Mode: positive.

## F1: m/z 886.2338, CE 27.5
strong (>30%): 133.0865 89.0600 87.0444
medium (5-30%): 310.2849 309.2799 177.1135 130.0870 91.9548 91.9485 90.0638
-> By mass alone: 89.0600 C4H9O2+, 87.0444 C4H7O2+. The spectrum may be mixed. Retention 2.7 min.

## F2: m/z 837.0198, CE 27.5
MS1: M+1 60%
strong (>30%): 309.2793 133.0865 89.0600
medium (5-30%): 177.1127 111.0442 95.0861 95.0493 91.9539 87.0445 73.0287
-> By mass alone: 95.0861 C7H11+, 89.0600 C4H9O2+, 87.0445 C4H7O2+, 73.0287 C3H5O2+. Retention 2.8 min.

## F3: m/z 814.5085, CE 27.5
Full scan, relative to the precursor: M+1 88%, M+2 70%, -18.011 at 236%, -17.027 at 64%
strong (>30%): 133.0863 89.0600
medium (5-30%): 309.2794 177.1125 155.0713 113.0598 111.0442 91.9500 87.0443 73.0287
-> By mass alone: 155.0713 C8H11O3+, 89.0600 C4H9O2+, 87.0443 C4H7O2+, 73.0287 C3H5O2+. Retention 2.8 min.

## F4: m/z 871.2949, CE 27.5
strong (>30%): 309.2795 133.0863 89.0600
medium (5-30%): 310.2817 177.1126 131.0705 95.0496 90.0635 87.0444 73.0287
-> By mass alone: 89.0600 C4H9O2+, 87.0444 C4H7O2+, 73.0287 C3H5O2+. The spectrum may be mixed. Retention 2.8 min.

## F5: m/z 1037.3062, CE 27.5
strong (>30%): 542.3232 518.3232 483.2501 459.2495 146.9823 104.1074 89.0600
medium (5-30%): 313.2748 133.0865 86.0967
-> By mass alone: 104.1074 C5H14NO+, 89.0600 C4H9O2+, 86.0967 C5H12N+. The spectrum may be mixed. Retention 2.8 min.

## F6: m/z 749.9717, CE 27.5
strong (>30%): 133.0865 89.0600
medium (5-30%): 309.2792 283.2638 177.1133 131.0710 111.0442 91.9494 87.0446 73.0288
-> By mass alone: 89.0600 C4H9O2+, 87.0446 C4H7O2+, 73.0288 C3H5O2+. The spectrum may be mixed. Retention 2.9 min.

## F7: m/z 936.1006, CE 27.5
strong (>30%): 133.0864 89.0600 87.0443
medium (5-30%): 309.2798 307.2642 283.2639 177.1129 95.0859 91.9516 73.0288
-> By mass alone: 95.0859 C7H11+, 89.0600 C4H9O2+, 87.0443 C4H7O2+, 73.0288 C3H5O2+. Retention 2.9 min.

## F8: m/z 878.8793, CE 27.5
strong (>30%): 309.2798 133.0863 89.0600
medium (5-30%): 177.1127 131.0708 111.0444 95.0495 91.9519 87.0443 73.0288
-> By mass alone: 89.0600 C4H9O2+, 87.0443 C4H7O2+, 73.0288 C3H5O2+. Retention 2.9 min.

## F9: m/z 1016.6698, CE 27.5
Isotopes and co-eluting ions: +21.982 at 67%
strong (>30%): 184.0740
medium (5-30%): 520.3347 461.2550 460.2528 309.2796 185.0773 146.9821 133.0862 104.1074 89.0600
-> By mass alone: 104.1074 C5H14NO+, 89.0600 C4H9O2+. Retention 3.0 min.

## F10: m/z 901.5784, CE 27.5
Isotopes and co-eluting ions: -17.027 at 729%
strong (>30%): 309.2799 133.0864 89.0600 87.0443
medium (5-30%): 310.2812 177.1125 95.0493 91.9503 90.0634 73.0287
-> By mass alone: 89.0600 C4H9O2+, 87.0443 C4H7O2+, 73.0287 C3H5O2+. Retention 3.1 min.

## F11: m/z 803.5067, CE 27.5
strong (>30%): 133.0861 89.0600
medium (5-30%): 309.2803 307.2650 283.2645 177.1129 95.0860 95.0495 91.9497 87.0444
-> By mass alone: 95.0860 C7H11+, 89.0600 C4H9O2+, 87.0444 C4H7O2+. Retention 3.1 min.

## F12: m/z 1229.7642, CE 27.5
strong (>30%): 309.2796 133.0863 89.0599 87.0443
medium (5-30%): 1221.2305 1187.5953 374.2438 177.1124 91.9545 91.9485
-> By mass alone: 89.0599 C4H9O2+, 87.0443 C4H7O2+. Retention 3.1 min.

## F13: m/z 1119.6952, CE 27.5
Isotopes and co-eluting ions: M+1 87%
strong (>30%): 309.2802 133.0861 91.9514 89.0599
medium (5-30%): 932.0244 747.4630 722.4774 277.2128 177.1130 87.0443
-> By mass alone: 89.0599 C4H9O2+, 87.0443 C4H7O2+. Retention 3.1 min.

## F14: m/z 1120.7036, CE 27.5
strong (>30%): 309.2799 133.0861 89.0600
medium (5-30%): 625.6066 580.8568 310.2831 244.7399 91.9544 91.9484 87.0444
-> By mass alone: 89.0600 C4H9O2+, 87.0444 C4H7O2+. Retention 3.2 min.

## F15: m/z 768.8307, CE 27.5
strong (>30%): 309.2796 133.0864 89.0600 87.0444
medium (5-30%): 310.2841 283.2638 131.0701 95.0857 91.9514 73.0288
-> By mass alone: 95.0857 C7H11+, 89.0600 C4H9O2+, 87.0444 C4H7O2+, 73.0288 C3H5O2+. Retention 3.2 min.

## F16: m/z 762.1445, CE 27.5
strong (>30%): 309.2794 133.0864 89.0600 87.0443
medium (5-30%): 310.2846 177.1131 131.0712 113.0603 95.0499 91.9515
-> By mass alone: 131.0712 C6H11O3+, 95.0499 C6H7O+, 89.0600 C4H9O2+, 87.0443 C4H7O2+. The spectrum may be mixed. Retention 3.4 min.

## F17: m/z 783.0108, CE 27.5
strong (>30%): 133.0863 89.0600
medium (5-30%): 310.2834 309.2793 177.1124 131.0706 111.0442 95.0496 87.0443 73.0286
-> By mass alone: 89.0600 C4H9O2+, 87.0443 C4H7O2+, 73.0286 C3H5O2+. The spectrum may be mixed. Retention 3.4 min.

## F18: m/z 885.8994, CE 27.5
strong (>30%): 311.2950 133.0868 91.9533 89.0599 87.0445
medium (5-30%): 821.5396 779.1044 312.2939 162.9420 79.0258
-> By mass alone: 133.0868 C6H13O3+, 89.0599 C4H9O2+, 87.0445 C4H7O2+. Retention 3.9 min.

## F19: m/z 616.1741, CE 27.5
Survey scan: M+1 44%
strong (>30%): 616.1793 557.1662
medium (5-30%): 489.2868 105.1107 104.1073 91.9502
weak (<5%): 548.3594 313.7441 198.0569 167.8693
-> Candidate ion formulas, none certain: C33H31FN3O4S2+ (59% of fragment height). By mass alone: 104.1073 C5H14NO+. Retention 4.1 min.

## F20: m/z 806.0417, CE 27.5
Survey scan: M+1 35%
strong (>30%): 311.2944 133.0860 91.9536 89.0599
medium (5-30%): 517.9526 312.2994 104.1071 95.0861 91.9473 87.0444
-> By mass alone: 104.1071 C5H14NO+, 95.0861 C7H11+, 89.0599 C4H9O2+, 87.0444 C4H7O2+. Retention 4.2 min.

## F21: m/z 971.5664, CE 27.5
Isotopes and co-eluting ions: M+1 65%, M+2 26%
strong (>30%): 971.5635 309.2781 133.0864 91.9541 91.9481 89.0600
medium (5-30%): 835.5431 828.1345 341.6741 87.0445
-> By mass alone: 89.0600 C4H9O2+, 87.0445 C4H7O2+. Retention 4.7 min.

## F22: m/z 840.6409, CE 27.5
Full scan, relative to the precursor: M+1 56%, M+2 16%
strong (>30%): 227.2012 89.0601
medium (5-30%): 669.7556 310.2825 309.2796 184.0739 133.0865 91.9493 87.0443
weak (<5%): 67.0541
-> By mass alone: 89.0601 C4H9O2+, 87.0443 C4H7O2+. Retention 5.5 min.

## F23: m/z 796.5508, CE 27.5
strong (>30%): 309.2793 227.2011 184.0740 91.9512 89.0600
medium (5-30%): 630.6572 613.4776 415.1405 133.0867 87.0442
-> By mass alone: 89.0600 C4H9O2+, 87.0442 C4H7O2+. The spectrum may be mixed. Retention 5.7 min.

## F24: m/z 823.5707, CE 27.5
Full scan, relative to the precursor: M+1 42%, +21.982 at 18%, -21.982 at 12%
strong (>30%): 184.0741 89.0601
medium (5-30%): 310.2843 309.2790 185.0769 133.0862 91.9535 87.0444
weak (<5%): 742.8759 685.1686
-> By mass alone: 89.0601 C4H9O2+, 87.0444 C4H7O2+. Retention 6.1 min.

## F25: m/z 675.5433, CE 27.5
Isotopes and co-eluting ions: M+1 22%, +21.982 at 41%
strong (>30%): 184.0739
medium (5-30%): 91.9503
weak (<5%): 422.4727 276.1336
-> Probably SM 32:1;O2, C37H75N2O6P, as [M+H]+. Retention 7.3 min.
Fragment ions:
- 422.4727 C29H60N+
- 184.0739 C5H15NO4P+

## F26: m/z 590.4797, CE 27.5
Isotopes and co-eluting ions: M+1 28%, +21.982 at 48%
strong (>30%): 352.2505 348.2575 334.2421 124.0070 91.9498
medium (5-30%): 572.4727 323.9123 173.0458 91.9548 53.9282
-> Ion C33H68NO5S+, likely [M+H]+ of C33H67NO5S; structure open. Likely class: Fatty Acyls. A better scan would help confirm this. Retention 7.5 min.
Chance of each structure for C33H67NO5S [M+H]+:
- 0.41 2-(hexadecanoylamino)-3-hydroxyheptadecane-1-sulfonic acid, CCCCCCCCCCCCCCCC(=O)NC(CS(=O)(=O)O)C(O)CCCCCCCCCCCCCC
- 0.04 CC(C)CCCCCCCCCCCCC(=O)NC(CS(=O)(=O)O)C(O)CCCCCCCCCCCC(C)C (in silico)
- 0.55 other
Fragment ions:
- 572.4727 C33H66NO4S+ loss of H2O
- 352.2505 C17H38NO4S+
- 348.2575 C18H38NO3S+
- 334.2421 C17H36NO3S+
- 173.0458 C7H9O5+
- 124.0070 C2H6NO3S+

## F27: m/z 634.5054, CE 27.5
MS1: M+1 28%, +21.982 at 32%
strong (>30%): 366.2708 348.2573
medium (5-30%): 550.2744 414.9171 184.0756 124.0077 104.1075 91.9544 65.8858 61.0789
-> Candidate ion formulas, none certain: C35H72NO6S+ (61% of fragment height). By mass alone: 104.1075 C5H14NO+. Retention 7.6 min.

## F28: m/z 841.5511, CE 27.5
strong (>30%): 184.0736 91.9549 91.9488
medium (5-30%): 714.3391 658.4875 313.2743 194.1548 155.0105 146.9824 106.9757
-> Ion formula probably C47H80NNaO8P+. What was isolated is the M+1 isotope of that ion. The spectrum may be mixed. Retention 7.9 min.

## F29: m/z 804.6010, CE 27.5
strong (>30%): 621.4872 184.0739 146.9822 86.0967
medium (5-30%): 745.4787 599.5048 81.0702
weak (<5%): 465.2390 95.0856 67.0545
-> By mass alone: 86.0967 C5H12N+, 81.0702 C6H9+. The spectrum may be mixed. Retention 8.0 min.

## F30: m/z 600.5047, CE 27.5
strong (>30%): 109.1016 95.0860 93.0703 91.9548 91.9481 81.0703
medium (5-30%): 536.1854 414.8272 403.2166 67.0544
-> By mass alone: 109.1016 C8H13+, 95.0860 C7H11+, 93.0703 C7H9+, 81.0703 C6H9+, 67.0544 C5H7+. Retention 8.3 min.

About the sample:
Species: Mus musculus
Mass spectrometer: Thermo Q Exactive Orbitrap
Treatment: dimethyl fumarate
Medium: control diet
Material: blood plasma
Run details: diet: ctrl; chromatography: Reversed phase; Thermo Acclaim C30 (150 x 2.1mm,3um); sample source: Plasma
Dataset: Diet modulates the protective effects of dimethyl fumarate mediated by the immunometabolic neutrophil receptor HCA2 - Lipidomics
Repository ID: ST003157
